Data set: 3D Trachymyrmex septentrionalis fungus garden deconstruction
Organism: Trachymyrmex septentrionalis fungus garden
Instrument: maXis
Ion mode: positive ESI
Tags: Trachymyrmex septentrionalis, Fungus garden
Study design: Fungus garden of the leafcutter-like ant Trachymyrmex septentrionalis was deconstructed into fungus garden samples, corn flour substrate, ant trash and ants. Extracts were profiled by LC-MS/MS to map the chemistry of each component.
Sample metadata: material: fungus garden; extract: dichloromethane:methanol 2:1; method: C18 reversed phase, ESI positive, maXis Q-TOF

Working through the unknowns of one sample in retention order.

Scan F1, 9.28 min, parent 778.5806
- s, over 30%: 778.5813 [precursor]
- w, up to 5%: 179.1000 184.0778 219.1732 [C13H24NaO+] 279.1767 [C20H23O+] 348.2864 [C20H39NNaO2+] 349.2885 355.0645 496.3279 616.5296 [C37H71NNaO4+] 706.6298 707.6343 776.5096
What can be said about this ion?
Likely formula C43H81NO9 ([M+Na]+, ion C43H81NNaO9+). A better scan would help confirm this. Estimated probability 0.76.

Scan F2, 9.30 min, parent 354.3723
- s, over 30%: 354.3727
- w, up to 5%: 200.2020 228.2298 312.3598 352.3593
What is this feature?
Composition C23H48NO+; not identified further. A better scan would help confirm this.

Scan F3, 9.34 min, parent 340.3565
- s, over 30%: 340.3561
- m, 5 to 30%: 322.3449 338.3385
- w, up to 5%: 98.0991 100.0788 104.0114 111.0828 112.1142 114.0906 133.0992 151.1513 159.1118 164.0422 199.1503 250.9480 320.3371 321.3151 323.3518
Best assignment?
Ion formula probably C22H46NO+.

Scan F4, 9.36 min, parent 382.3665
- s, over 30%: 282.3160 [C19H40N+] 340.3566 [C22H46NO+ (loss of C2H2O)]
- m, 5 to 30%: 109.1033 267.2692 [C18H35O+] 283.3183 284.3310 [C19H42N+ (loss of C5H6O2)] 296.3268 322.3472 [C22H44N+ (loss of C2H4O2)] 324.3201 338.3770 [C23H48N+ (loss of CO2)] 341.3580 380.3893
- w, up to 5%: 151.1466 300.3258 [C19H42NO+ (loss of C5H6O)] 308.3224 326.2953 326.3395 382.3609
Which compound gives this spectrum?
Likely formula C24H47NO2 ([M+H]+, ion C24H48NO2+). Estimated probability 0.89.

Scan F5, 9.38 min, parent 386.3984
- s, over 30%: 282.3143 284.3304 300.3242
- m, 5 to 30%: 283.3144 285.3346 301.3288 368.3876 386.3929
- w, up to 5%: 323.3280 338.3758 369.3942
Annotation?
Ion formula probably C24H52NO2+. Another ion of the same compound would help confirm this.

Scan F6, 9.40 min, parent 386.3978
- s, over 30%: 282.3159 [C19H40N+] 284.3310 [C19H42N+] 300.3271 [C19H42NO+ (loss of C5H10O)]
- m, 5 to 30%: 283.3148 285.3372 301.3298 368.3895 [C24H50NO+ (loss of H2O)] 369.3925
- w, up to 5%: 100.1162 115.1022 286.3363 286.3562 302.3288
What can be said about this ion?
Likely formula C24H51NO2 ([M+H]+, ion C24H52NO2+). Estimated probability 0.72.

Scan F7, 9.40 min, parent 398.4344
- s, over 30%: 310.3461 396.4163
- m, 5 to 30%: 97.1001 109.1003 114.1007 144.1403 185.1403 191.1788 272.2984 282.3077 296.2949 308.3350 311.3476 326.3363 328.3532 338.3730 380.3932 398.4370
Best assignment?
Ion formula probably C26H56NO+. A better scan would help confirm this.

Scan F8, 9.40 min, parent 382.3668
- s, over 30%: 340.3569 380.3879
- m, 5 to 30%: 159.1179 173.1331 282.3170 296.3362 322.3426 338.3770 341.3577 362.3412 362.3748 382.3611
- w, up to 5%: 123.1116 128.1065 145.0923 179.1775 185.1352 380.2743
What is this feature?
Ion formula probably C24H48NO2+.

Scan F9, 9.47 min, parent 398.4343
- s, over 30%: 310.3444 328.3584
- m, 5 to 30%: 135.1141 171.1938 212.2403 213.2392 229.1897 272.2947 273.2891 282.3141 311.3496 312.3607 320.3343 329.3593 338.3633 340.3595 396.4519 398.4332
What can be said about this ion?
Ion formula probably C26H56NO+.

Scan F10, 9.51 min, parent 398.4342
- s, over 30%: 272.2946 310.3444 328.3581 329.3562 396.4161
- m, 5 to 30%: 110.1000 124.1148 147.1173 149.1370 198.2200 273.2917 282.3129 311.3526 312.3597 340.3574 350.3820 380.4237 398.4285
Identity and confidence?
Ion formula probably C26H56NO+. A better scan would help confirm this.

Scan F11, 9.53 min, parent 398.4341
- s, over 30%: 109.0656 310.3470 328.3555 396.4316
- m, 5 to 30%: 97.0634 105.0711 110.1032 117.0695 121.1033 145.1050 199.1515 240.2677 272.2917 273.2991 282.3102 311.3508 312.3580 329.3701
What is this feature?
Ion formula probably C26H56NO+.

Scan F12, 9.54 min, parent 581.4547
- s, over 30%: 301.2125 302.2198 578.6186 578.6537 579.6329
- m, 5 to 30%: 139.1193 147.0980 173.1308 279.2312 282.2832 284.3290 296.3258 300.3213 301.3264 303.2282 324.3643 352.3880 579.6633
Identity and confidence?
Ion formula probably C36H62NaO4+. Some main peaks are unassigned, so the spectrum may be mixed.

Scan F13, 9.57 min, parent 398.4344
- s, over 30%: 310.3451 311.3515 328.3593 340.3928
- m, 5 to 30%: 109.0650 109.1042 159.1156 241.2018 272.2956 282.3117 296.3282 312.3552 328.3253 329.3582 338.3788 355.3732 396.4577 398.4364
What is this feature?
Ion formula probably C26H56NO+.

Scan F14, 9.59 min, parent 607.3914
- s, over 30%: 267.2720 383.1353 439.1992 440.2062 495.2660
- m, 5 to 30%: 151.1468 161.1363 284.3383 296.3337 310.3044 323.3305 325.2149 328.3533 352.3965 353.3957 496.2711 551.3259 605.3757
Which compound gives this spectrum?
Ion formula probably C38H56O4P+. A better scan would help confirm this.

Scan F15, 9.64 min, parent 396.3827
- s, over 30%: 310.3461 [C21H44N+ (loss of C4H6O2)]
- m, 5 to 30%: 282.3145 311.3510 328.3611 354.3722 [C23H48NO+ (loss of C2H2O)] 355.3760
- w, up to 5%: 296.3333 352.3876
Annotation?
Ion formula probably C25H50NO2+. A better scan would help confirm this. Estimated probability 0.90.

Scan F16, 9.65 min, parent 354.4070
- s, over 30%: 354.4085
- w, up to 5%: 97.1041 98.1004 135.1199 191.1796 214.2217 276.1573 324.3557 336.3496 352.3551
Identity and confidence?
Ion formula probably C24H52N+. A better scan would help confirm this.

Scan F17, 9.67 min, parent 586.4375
- s, over 30%: 418.2501 [C24H37NO3P+] 474.3116 [C28H45NO3P+] 475.3164 530.3749 [C32H53NO3P+ (loss of C4H8)]
- m, 5 to 30%: 362.1867 419.2535 531.3788 586.4398 [precursor]
- w, up to 5%: 306.1256 363.1881 476.3196
Identity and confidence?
Likely formula C36H60NO3P ([M+H]+, ion C36H61NO3P+). Class: Benzene and substituted derivatives. Estimated probability 0.83.
Structure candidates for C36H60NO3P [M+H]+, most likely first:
CCCCN(CCCC)P(=O)(Oc1ccc(C(C)(C)C)cc1C(C)(C)C)Oc1ccc(C(C)(C)C)cc1C(C)(C)C (in silico) (11%)
CC(C)(C)c1cc(C(C)(C)C)c(OP(N)(=O)Oc2c(C(C)(C)C)cc(C(C)(C)C)cc2C(C)(C)C)c(C(C)(C)C)c1 (in silico) (3%)
none of these (86%)

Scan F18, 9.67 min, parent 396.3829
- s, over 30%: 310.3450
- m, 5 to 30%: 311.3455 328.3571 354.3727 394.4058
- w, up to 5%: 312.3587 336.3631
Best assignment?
Ion formula probably C25H50NO2+. A better scan would help confirm this.

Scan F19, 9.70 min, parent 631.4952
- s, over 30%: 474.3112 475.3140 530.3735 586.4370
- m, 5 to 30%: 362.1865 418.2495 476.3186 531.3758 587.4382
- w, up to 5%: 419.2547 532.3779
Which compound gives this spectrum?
Ion formula probably C37H68NaO6+. A better scan would help confirm this. Some main peaks are unassigned, so the spectrum may be mixed.

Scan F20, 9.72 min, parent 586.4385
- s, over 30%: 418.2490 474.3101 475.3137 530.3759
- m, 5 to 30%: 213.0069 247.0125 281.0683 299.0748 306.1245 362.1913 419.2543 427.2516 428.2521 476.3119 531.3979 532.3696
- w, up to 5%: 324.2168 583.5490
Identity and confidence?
Ion formula probably C36H61NO3P+. A better scan would help confirm this.

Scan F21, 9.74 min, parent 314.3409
- s, over 30%: 282.3146 [C19H40N+ (loss of CH4O)]
- m, 5 to 30%: 212.2360 226.2555 227.2613 244.2581 268.2979 283.3187 314.3447 [precursor]
- w, up to 5%: 142.1593 [C9H20N+] 170.1962 254.2895 255.2945 284.3187
What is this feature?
Ion formula probably C20H44NO+. A better scan would help confirm this. Estimated probability 0.80.

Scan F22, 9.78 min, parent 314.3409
- s, over 30%: 282.3153 [C19H40N+ (loss of CH4O)]
- m, 5 to 30%: 226.2546 [C15H32N+ (loss of C5H12O)] 244.2646 [C15H34NO+ (loss of C5H10)] 283.3204 314.3430 [precursor]
- w, up to 5%: 100.1139 142.1636 156.1764 170.1889 212.2406 268.3050
Which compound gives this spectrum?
Ion formula probably C20H44NO+. A better scan would help confirm this. Estimated probability 0.80.

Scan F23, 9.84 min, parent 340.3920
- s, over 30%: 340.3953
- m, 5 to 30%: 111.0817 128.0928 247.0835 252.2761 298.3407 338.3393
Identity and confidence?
Ion formula probably C23H50N+. A better scan would help confirm this.

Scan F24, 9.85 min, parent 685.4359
- s, over 30%: 629.3752 [C38H55NaO4P+ (loss of C4H8)] 685.4335 [precursor]
- m, 5 to 30%: 441.2098 497.2784 [C28H43NaO4P+] 498.2802 573.3149 [C34H47NaO4P+] 631.3832
- w, up to 5%: 265.2448 283.2792 361.2495 423.1354 423.2074 485.4452 499.2696 630.3898 682.3929 683.3630 683.5864
Identity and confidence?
Likely Tris(2,4-di-tert-butylphenyl)phosphate, CC(C)(C)c1ccc(OP(=O)(Oc2ccc(C(C)(C)C)cc2C(C)(C)C)Oc2ccc(C(C)(C)C)cc2C(C)(C)C)c(C(C)(C)C)c1 (C42H63O4P, [M+Na]+). Class: Organic phosphoric acids and derivatives. Another ion of the same compound would help confirm this. Estimated probability 0.80.

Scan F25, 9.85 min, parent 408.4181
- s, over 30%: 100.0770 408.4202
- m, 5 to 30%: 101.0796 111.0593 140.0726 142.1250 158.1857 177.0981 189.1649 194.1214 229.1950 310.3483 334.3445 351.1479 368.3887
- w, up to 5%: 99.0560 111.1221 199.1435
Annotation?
Ion formula probably C27H54NO+. A better scan would help confirm this.
